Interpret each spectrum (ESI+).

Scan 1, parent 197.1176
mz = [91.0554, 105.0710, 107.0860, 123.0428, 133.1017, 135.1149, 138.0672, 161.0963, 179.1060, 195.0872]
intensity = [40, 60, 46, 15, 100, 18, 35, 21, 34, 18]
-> Tentatively Loliolide, CC1(C)CC(O)CC2(C)OC(=O)C=C12 (C11H16O3, [M+H]+). A better scan would help confirm this. RT = 3.7 min.
Peak assignments: 161.0963: C11H13O+; 138.0672: C8H10O2+•; 133.1017: C10H13+; 107.0860: C8H11+; 105.0710: C8H9+
Ranked candidates for C11H16O3 [M+H]+: 61% Loliolide, CC1(C)CC(O)CC2(C)OC(=O)C=C12; 5% CC1(C)CC2=CC(=O)OC2C(C)(O)C1; 34% none of these

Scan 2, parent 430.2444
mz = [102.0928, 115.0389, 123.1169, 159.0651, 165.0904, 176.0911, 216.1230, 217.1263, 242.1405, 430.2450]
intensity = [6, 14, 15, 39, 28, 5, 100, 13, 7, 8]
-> Likely COC(=O)CCC(=O)OCCN1C(C)(C)CC(OC(=O)CCC(=O)OC)CC1(C)C (C21H35NO8, [M+H]+). Class: Carboxylic acids and derivatives. RT = 3.9 min.
Peak assignments: 430.2450: C21H36NO8+ precursor; 216.1230: C10H18NO4+; 176.0911: C7H14NO4+; 165.0904: C10H13O2+; 159.0651: C7H11O4+; 123.1169: C9H15+; 115.0389: C5H7O3+
Ranked candidates for C21H35NO8 [M+H]+: 77% COC(=O)CCC(=O)OCCN1C(C)(C)CC(OC(=O)CCC(=O)OC)CC1(C)C; 23% none of these

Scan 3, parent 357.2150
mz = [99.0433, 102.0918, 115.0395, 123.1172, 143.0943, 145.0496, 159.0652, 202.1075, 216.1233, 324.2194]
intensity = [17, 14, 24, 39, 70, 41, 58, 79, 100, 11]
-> Probably not a sample metabolite as such: magnesium adduct ion, MgC17H34N2O2Cl+. RT = 4.0 min

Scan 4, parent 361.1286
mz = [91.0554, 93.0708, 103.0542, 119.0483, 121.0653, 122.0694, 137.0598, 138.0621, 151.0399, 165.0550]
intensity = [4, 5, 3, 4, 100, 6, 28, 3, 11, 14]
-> Tentative composition C19H21O7+. RT = 4.4 min.
Peak assignments: 165.0550: C9H9O3+; 151.0399: C8H7O3+; 137.0598: C8H9O2+; 121.0653: C8H9O+; 93.0708: C7H9+
Ranked candidates: 9% CC=C1C(=O)OC=C(C(=O)OC)C1CC(=O)OCCc1ccc(O)cc1 as [M+H]+ (in silico); 7% COC(=O)C1=COC2COC(O)C2C1CC(=O)OCCc1ccc(O)cc1 as [M+H-H2O]+; 84% none of these

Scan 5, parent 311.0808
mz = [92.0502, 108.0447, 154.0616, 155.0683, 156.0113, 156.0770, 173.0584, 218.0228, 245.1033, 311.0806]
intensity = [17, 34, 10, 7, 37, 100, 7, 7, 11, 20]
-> Likely Sulfadimethoxine, COc1cc(NS(=O)(=O)c2ccc(N)cc2)nc(OC)n1 (C12H14N4O4S, [M+H]+). Class: Benzene and substituted derivatives. RT = 4.4 min.
Peak assignments: 311.0806: C12H15N4O4S+ precursor; 245.1033: C12H13N4O2+; 218.0228: C6H8N3O4S+; 156.0770: C6H10N3O2+; 156.0113: C6H6NO2S+; 154.0616: C6H8N3O2+; 108.0447: C6H6NO+; 92.0502: C6H6N+
Ranked candidates for C12H14N4O4S [M+H]+: 79% Sulfadimethoxine, COc1cc(NS(=O)(=O)c2ccc(N)cc2)nc(OC)n1; 9% sulphamoprine, COc1cc(OC)nc(NS(=O)(=O)c2ccc(N)cc2)n1; 5% Sulfadoxine, COc1ncnc(NS(=O)(=O)c2ccc(N)cc2)c1OC; 7% none of these

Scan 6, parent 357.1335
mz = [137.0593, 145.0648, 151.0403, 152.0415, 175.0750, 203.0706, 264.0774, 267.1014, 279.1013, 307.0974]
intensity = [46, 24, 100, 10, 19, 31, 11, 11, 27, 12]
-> Composition C20H21O6+; not identified further. RT = 4.7 min.
Peak assignments: 307.0974: C19H15O4+; 279.1013: C18H15O3+; 267.1014: C17H15O3+; 203.0706: C12H11O3+; 175.0750: C11H11O2+; 145.0648: C10H9O+; 137.0593: C8H9O2+
Ranked candidates: 30% Pluviatilol, COc1cc(C2OCC3C(c4ccc5c(c4)OCO5)OCC23)ccc1O as [M+H]+; 10% 6-hydroxypinoresinol, COc1cc(C2OCC3C2COC3(O)c2ccc(O)c(OC)c2)ccc1O as [M+H-H2O]+; 4% COc1cc(C2OCC3(OC3c3ccc(O)c(OC)c3)C2CO)ccc1O as [M+H-H2O]+; 56% none of these

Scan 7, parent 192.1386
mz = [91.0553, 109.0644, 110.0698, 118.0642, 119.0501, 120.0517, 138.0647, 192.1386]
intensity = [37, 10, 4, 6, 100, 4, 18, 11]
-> Composition C12H18NO+; not identified further. Class: Benzene and substituted derivatives. A better scan would help confirm this. RT = 5.2 min.
Peak assignments: 192.1386: C12H18NO+ precursor; 119.0501: C8H7O+; 109.0644: C7H9O+; 91.0553: C7H7+

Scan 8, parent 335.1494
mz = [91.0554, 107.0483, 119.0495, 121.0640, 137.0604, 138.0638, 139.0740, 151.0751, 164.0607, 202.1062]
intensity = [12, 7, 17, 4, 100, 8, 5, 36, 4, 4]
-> Likely formula C18H22O6 ([M+H]+, ion C18H23O6+). RT = 4.9 min.
Peak assignments: 151.0751: C9H11O2+; 137.0604: C8H9O2+; 119.0495: C8H7O+; 91.0554: C7H7+

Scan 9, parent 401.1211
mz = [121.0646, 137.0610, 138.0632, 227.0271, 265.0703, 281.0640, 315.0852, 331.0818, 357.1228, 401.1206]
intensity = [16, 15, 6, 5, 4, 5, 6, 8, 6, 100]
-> Tentative composition C19H22NaO8+. RT = 5.1 min.
Peak assignments: 401.1206: C19H22NaO8+ precursor; 331.0818: C17H15O7+; 315.0852: C15H16NaO6+; 281.0640: C11H14NaO7+; 265.0703: C13H13O6+; 121.0646: C8H9O+
Ranked candidates for C19H22O8 [M+Na]+: 22% 2-(3,4-Dihydroxyphenylethyl)-6-epi-elenaiate, COC(=O)C1=COC(C)C(C=O)C1CC(=O)OCCc1ccc(O)c(O)c1; 14% Oleuropein aglycone, CC=C1C(O)OC=C(C(=O)OC)C1CC(=O)OCCc1ccc(O)c(O)c1; 6% oleuropein (aldehyde form), CC(=O)OC1=COC(C)C(C=O)C1CC(=O)OCCc1ccc(O)c(O)c1; 4% COC(=O)CC1C(C(=O)OCCc2ccc(O)c(O)c2)=COC(C)C1C=O; 54% none of these

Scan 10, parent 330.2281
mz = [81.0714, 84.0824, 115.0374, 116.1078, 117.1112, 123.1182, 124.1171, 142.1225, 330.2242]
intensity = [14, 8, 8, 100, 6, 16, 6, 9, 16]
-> Formula candidates: C17H32NO5+ (42% of fragment height). Fragments with one fitting formula: 116.1078 C6H14NO+. RT = 3.3 min

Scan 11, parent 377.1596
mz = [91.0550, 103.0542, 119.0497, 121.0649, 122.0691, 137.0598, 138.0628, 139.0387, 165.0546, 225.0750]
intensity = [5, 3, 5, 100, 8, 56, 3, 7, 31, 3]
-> Likely formula C20H24O7 ([M+H]+, ion C20H25O7+). RT = 4.8 min.
Peak assignments: 165.0546: C9H9O3+; 139.0387: C7H7O3+; 137.0598: C8H9O2+; 121.0649: C8H9O+; 119.0497: C8H7O+; 91.0550: C7H7+
Ranked candidates for C20H24O7 [M+H]+: 15% CC=C1C(OC)OC=C(C(=O)OC)C1CC(=O)OCCc1ccc(O)cc1; 85% none of these

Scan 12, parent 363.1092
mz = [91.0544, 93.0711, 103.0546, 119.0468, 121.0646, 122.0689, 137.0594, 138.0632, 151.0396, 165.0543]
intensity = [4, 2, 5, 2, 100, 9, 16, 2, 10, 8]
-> Likely formula C18H18O8 ([M+H]+, ion C18H19O8+). A better scan would help confirm this. RT = 4.8 min.
Peak assignments: 165.0543: C9H9O3+; 151.0396: C8H7O3+; 137.0594: C8H9O2+; 121.0646: C8H9O+; 103.0546: C8H7+

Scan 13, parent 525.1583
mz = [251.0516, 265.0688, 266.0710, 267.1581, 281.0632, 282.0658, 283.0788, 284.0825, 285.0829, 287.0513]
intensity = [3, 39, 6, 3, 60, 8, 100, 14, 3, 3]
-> Tentative composition C22H30NaO13+. Another ion of the same compound would help confirm this. RT = 3.9 min.
Peak assignments: 283.0788: C11H16NaO7+; 281.0632: C11H14NaO7+; 265.0688: C11H14NaO6+

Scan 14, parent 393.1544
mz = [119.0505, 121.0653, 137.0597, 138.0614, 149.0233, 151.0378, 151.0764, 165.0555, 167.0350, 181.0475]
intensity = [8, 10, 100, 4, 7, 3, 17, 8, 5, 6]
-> Likely formula C20H24O8 ([M+H]+, ion C20H25O8+). RT = 4.5 min.
Peak assignments: 167.0350: C8H7O4+; 165.0555: C9H9O3+; 151.0764: C9H11O2+; 149.0233: C8H5O3+; 137.0597: C8H9O2+; 121.0653: C8H9O+

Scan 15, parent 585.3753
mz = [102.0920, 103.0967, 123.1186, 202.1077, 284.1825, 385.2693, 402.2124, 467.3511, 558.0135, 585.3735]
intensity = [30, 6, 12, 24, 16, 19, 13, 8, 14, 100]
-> Likely formula C30H52N2O9 ([M+H]+, ion C30H53N2O9+). RT = 3.2 min.
Peak assignments: 585.3735: C30H53N2O9+ precursor; 402.2124: C19H32NO8+; 385.2693: C20H37N2O5+; 202.1077: C9H16NO4+; 102.0920: C5H12NO+

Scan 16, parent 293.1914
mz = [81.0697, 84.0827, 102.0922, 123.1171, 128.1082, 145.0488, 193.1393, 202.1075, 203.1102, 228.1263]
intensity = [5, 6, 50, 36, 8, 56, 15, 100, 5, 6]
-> Fragments with one fitting formula: 123.1171 C9H15+, 102.0922 C5H12NO+, 81.0697 C6H9+. RT = 3.2 min

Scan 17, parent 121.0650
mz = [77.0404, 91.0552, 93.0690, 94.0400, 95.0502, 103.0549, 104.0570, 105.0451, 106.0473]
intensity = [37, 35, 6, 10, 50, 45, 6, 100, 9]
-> Composition C8H9O+; not identified further. A better scan would help confirm this. Much of the strong signal is not assigned to this ion. RT = 4.6 min

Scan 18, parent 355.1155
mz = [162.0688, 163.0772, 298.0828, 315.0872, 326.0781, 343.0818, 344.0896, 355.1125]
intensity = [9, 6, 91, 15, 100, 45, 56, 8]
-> Likely formula C18H20O6 ([M+Na]+, ion C18H20NaO6+). Class: Coumarins and derivatives. Another ion of the same compound would help confirm this. RT = 6.0 min.
Peak assignments: 355.1125: C18H20NaO6+ precursor; 326.0781: C16H15NaO6+•; 298.0828: C15H15NaO5+•

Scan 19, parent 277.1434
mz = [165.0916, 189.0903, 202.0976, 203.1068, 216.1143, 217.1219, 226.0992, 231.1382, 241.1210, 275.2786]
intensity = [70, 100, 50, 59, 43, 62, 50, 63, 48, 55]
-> Composition C16H21O4+; not identified further. RT = 5.8 min.
Peak assignments: 231.1382: C15H19O2+; 226.0992: C15H14O2+•; 217.1219: C14H17O2+; 216.1143: C14H16O2+•; 203.1068: C13H15O2+; 165.0916: C10H13O2+
Ranked candidates for C16H20O4 [M+H]+: 15% CC(=CCC1=C(C)C(=O)C(C)=C(C)C1=O)CCC(=O)O; 9% CC1=C(C)C(=O)C(CCC2(C)CCC(=O)O2)=C(C)C1=O; 4% C=CCC1=C(C)C(=O)C(C(C)(C)CC(=O)O)=C(C)C1=O; 72% none of these

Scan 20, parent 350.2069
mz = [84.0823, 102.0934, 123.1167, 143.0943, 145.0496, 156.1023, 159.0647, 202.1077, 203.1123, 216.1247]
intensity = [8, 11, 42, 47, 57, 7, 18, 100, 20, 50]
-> [M+H]+ of C18H27N3O4; a weak lead is Ile-Ala-Phe, CCC(C)C(N)C(=O)NC(C)C(=O)NC(Cc1ccccc1)C(=O)O or something close to it. A better scan would help confirm this. RT = 3.7 min.
Peak assignments: 202.1077: C9H16NO4+; 159.0647: C7H11O4+; 156.1023: C8H14NO2+; 145.0496: C6H9O4+; 123.1167: C9H15+
Ranked candidates for C18H27N3O4 [M+H]+: 51% Ile-Ala-Phe, CCC(C)C(N)C(=O)NC(C)C(=O)NC(Cc1ccccc1)C(=O)O; 4% Leu-Ala-Phe, CC(C)CC(N)C(=O)NC(C)C(=O)NC(Cc1ccccc1)C(=O)O; 45% none of these

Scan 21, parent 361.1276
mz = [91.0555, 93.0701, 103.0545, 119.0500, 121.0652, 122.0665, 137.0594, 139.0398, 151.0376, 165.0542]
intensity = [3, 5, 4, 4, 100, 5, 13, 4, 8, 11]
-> Tentative composition C19H21O7+. RT = 5.0 min.
Peak assignments: 165.0542: C9H9O3+; 139.0398: C7H7O3+; 137.0594: C8H9O2+; 121.0652: C8H9O+; 103.0545: C8H7+; 93.0701: C7H9+
Ranked candidates: 9% CC=C1C(=O)OC=C(C(=O)OC)C1CC(=O)OCCc1ccc(O)cc1 as [M+H]+ (in silico); 7% COC(=O)C1=COC2COC(O)C2C1CC(=O)OCCc1ccc(O)cc1 as [M+H-H2O]+; 84% none of these

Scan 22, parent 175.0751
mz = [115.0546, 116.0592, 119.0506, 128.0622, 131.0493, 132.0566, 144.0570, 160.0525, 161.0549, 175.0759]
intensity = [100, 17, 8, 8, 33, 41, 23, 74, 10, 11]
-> Likely formula C11H10O2 ([M+H]+, ion C11H11O2+). RT = 4.7 min.
Peak assignments: 175.0759: C11H11O2+ precursor; 160.0525: C10H8O2+•; 144.0570: C10H8O+•; 132.0566: C9H8O+•; 131.0493: C9H7O+; 115.0546: C9H7+
Ranked candidates for C11H10O2 [M+H]+: 18% 8-Methoxynaphthalene-1-ol, COc1cccc2cccc(O)c12; 82% none of these

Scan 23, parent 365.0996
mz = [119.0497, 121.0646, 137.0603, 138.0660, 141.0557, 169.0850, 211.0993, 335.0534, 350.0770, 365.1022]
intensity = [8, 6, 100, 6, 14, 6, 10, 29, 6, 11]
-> Likely formula C19H18O6 ([M+Na]+, ion C19H18NaO6+). RT = 5.8 min.
Peak assignments: 365.1022: C19H18NaO6+ precursor; 335.0534: C17H12NaO6+; 141.0557: C7H9O3+; 137.0603: C8H9O2+; 121.0646: C8H9O+; 119.0497: C8H7O+

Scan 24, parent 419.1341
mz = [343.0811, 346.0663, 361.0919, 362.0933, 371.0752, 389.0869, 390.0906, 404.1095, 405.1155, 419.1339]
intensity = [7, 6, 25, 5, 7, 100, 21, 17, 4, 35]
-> [M+H]+ of C21H22O9; a weak lead is 7-Hydroxy-3,3',4',5,6,8-hexamethoxyflavone, COc1ccc(-c2oc3c(OC)c(O)c(OC)c(OC)c3c(=O)c2OC)cc1OC or something close to it. Class: Flavonoids. RT = 6.0 min.
Peak assignments: 419.1339: C21H23O9+ precursor; 404.1095: C20H20O9+•; 389.0869: C19H17O9+; 361.0919: C18H17O8+; 343.0811: C18H15O7+
Ranked candidates for C21H22O9 [M+H]+: 30% COc1ccc(-c2oc3c(OC)c(OC)c(OC)c(O)c3c(=O)c2OC)cc1OC; 7% Natsudaidain, COc1ccc(-c2oc3c(OC)c(OC)c(OC)c(OC)c3c(=O)c2O)cc1OC; 5% 7-Hydroxy-3,3',4',5,6,8-hexamethoxyflavone, COc1ccc(-c2oc3c(OC)c(O)c(OC)c(OC)c3c(=O)c2OC)cc1OC; 3% Gardenin A, COc1cc(-c2cc(=O)c3c(O)c(OC)c(OC)c(OC)c3o2)cc(OC)c1OC; 55% none of these

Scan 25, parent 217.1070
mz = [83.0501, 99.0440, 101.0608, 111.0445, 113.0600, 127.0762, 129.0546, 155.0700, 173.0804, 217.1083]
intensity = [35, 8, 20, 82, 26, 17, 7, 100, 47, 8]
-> Tentatively Lactone G (AA-DEG), O=C1CCCCC(=O)OCCOCCO1 (C10H16O5, [M+H]+). RT = 3.5 min.
Peak assignments: 217.1083: C10H17O5+ precursor; 173.0804: C8H13O4+; 155.0700: C8H11O3+; 129.0546: C6H9O3+; 127.0762: C7H11O2+; 113.0600: C6H9O2+; 111.0445: C6H7O2+; 101.0608: C5H9O2+; 99.0440: C5H7O2+; 83.0501: C5H7O+
Ranked candidates for C10H16O5 [M+H]+: 61% Lactone G (AA-DEG), O=C1CCCCC(=O)OCCOCCO1; 39% none of these

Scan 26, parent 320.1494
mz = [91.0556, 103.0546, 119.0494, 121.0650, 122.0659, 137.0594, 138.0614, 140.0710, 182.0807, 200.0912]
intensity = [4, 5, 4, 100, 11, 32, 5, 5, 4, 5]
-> Tentative composition C17H22NO5+. A better scan would help confirm this. RT = 4.1 min.
Peak assignments: 200.0912: C9H14NO4+; 182.0807: C9H12NO3+; 140.0710: C7H10NO2+; 137.0594: C8H9O2+; 121.0650: C8H9O+; 103.0546: C8H7+

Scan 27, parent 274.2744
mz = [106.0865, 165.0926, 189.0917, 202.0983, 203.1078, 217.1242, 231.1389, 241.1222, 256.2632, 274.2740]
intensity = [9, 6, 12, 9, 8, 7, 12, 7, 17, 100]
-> Composition C16H36NO2+; not identified further. RT = 5.8 min

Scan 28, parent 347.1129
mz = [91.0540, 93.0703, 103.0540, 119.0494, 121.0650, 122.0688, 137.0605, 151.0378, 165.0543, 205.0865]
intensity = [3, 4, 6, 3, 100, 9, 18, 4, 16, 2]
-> Tentative composition C18H19O7+. RT = 5.1 min.
Peak assignments: 165.0543: C9H9O3+; 137.0605: C8H9O2+; 121.0650: C8H9O+; 103.0540: C8H7+

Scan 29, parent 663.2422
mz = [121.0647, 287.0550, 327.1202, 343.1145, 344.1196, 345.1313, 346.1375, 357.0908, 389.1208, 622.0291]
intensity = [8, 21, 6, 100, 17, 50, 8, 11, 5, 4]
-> Tentative composition C34H40NaO12+. RT = 4.6 min.
Peak assignments: 389.1208: C18H22NaO8+; 345.1313: C17H22NaO6+; 343.1145: C17H20NaO6+; 327.1202: C17H20NaO5+; 287.0550: C15H11O6+; 121.0647: C8H9O+

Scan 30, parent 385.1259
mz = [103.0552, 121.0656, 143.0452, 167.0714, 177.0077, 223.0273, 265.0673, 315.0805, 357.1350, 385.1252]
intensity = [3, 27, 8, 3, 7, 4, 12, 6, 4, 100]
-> Fragments with one fitting formula: 143.0452 C5H7N2O3+, 121.0656 C8H9O+, 103.0552 C8H7+. RT = 5.5 min

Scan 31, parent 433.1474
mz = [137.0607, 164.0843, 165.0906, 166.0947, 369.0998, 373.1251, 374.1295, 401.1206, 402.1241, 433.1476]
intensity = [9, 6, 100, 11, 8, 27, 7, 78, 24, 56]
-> Tentatively COC(=O)C1=COC(C)C(C(O)OC)C1CC(=O)OCCc1ccc(O)c(O)c1 (C20H26O9, [M+Na]+). Class: Phenols. A better scan would help confirm this. RT = 4.4 min.
Peak assignments: 433.1476: C20H26NaO9+ precursor; 401.1206: C19H22NaO8+; 373.1251: C18H22NaO7+; 165.0906: C10H13O2+; 137.0607: C8H9O2+
Ranked candidates for C20H26O9 [M+Na]+: 59% COC(=O)C1=COC(C)C(C(O)OC)C1CC(=O)OCCc1ccc(O)c(O)c1; 7% COC(=O)C1C(OC)OC(OC)C2C(C)(O)C(OC(=O)c3ccccc3)CC12O; 34% none of these

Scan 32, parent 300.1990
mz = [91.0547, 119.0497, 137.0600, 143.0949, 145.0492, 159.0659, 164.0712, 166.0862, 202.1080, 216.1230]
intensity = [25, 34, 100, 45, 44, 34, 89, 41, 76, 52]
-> Fragments with one fitting formula: 91.0547 C7H7+. Possible markers: 91.0547 (benzyl or tropylium). RT = 3.4 min

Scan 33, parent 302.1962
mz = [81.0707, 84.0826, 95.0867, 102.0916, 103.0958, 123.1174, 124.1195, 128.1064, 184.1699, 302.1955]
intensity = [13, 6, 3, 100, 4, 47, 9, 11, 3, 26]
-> Tentatively CC1(C)CC(OC(=O)CCC(=O)O)CC(C)(C)N1CCO (C15H27NO5, [M+H]+). RT = 0.8 min.
Peak assignments: 302.1955: C15H28NO5+ precursor; 128.1064: C7H14NO+; 123.1174: C9H15+; 102.0916: C5H12NO+; 81.0707: C6H9+
Ranked candidates for C15H27NO5 [M+H]+: 66% CC1(C)CC(OC(=O)CCC(=O)O)CC(C)(C)N1CCO; 5% CC1(C)CC(O)CC(C)(C)N1CCOC(=O)CCC(=O)O; 4% CCON1C(C)(C)CC(OC(=O)CCC(=O)O)CC1(C)C; 3% CC(O)N1C(C)(C)CC(OC(=O)CCC(=O)O)CC1(C)C; 22% none of these

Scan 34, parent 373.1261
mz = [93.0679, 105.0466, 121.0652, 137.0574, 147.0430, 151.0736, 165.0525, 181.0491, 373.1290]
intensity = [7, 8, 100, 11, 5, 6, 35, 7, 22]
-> Tentative composition C18H22NaO7+. RT = 4.8 min.
Peak assignments: 373.1290: C18H22NaO7+ precursor; 181.0491: C9H9O4+; 165.0525: C7H10NaO3+; 151.0736: C7H12NaO2+; 137.0574: C6H10NaO2+; 121.0652: C8H9O+

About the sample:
Source given for the study: food metagenome
Instrument: maXis
Setting: liquid
Extract: ethanol-water (9:1)
Food category: food_source_plant
Material: Olive_oil
Method: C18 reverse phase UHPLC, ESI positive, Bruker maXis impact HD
Study: GFOP - Food - Beverage - Data set 1
Tags: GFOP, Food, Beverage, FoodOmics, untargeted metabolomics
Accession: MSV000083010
